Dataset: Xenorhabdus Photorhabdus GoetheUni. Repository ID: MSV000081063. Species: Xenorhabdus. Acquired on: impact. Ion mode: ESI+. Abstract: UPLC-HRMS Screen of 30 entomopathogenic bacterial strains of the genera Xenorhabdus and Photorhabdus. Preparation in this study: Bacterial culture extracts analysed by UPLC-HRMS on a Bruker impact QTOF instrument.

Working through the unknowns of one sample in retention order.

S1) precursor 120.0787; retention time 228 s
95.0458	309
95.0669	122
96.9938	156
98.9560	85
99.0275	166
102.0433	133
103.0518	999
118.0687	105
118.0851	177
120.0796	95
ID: Mass differences fit NH3 to 103.0518.

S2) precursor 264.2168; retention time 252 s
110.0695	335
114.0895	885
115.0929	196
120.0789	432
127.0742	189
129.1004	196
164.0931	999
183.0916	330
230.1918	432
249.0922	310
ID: No annotation.

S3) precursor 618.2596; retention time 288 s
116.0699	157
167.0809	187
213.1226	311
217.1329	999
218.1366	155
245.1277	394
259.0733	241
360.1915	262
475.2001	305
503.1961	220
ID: Tentative composition C30H45KNO10+. The call may need more than this one scan. (p = 0.54).
Annotated peaks: 503.1961 = C25H36KO8+ | 475.2001 = C24H36KO7+ | 360.1915 = C19H31KNO3+ | 217.1329 = C13H22K+ | 213.1226 = C10H22KO2+ | 167.0809 = C8H16KO+ | 116.0699 = C5H10NO2+
Structure candidates for C30H45NO10 [M+K]+, most likely first: CC(=O)OCC1(O)CC(C=CC(C)=CCC2OC(C)C(NC(=O)C=CC(C)OC(C)=O)CC2C)OC(CC(=O)O)C1 0.13 | none of these 0.87

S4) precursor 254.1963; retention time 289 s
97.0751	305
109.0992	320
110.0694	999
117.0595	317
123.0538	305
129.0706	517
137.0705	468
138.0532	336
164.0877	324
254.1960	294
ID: No confident match or formula.

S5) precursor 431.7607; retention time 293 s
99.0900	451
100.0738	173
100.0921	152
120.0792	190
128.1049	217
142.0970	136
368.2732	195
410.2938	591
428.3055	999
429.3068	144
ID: Small ions: 99.0900 C5H11N2+.

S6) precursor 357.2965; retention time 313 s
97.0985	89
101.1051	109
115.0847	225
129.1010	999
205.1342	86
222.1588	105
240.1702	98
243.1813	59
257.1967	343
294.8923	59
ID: Small ions: 115.0847 C5H11N2O+, 101.1051 C5H13N2+, 97.0985 C7H13+.

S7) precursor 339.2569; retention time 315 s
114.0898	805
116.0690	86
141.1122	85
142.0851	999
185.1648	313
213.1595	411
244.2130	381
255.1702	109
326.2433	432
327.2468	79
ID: Small ions: 116.0690 C5H10NO2+.

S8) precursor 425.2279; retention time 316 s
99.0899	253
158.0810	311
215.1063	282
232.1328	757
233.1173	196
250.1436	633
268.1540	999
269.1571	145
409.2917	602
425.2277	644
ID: Small ions: 99.0899 C5H11N2+. Candidate ion formulas, none certain: C21H33N2O7+, score 0.23.
